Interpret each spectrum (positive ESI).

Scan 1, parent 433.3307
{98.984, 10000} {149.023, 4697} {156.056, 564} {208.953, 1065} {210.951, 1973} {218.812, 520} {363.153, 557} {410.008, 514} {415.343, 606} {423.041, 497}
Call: Ion formula probably C27H45O4+. A better scan would help confirm this. Some main peaks are unassigned, so the spectrum may be mixed. Elutes at 88.9 min.

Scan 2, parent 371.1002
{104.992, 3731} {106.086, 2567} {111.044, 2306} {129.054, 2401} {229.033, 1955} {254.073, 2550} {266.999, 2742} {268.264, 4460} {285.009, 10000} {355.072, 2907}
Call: By mass alone: 129.054 C6H9O3+, 111.044 C6H7O2+, 106.086 C4H12NO2+. No confident formula. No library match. Elutes at 88.9 min.

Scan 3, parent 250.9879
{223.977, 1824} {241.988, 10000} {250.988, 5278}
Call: Likely inorganic or metal-containing ion. Elutes at 89.7 min.

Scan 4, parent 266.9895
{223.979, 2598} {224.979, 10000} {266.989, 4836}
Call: Likely inorganic or metal-containing ion. Elutes at 89.7 min.

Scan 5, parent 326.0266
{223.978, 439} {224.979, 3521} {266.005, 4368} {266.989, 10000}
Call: Precursor loses C2H4O2 to 266.005. Candidate ion formulas, none certain: C14H7F3NO5+, score 0.29; C12H12N3O4S2+, score 0.29. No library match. Elutes at 89.9 min.

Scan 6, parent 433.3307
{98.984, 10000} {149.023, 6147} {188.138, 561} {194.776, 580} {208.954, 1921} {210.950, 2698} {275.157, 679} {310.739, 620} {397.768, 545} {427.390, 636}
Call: Ion formula C27H45O4+; adduct and structure open. A better scan would help confirm this. Some main peaks are unassigned, so the spectrum may be mixed. Elutes at 89.9 min.

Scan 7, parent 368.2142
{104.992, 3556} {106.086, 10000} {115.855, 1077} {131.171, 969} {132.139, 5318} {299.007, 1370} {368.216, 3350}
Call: By mass alone: 132.139 C7H18NO+, 106.086 C4H12NO2+. No confident formula. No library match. Elutes at 90.1 min.

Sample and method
Sample origin: Homo sapiens
Acquired on: LTQ Orbitrap Velos
Run details: treatment: mock infection (no virus); material: primary lung fibroblasts; method: lipidomics LC-MS/MS, positive mode, HSS T3, LTQ Orbitrap Velos; time: 12 h
Dataset: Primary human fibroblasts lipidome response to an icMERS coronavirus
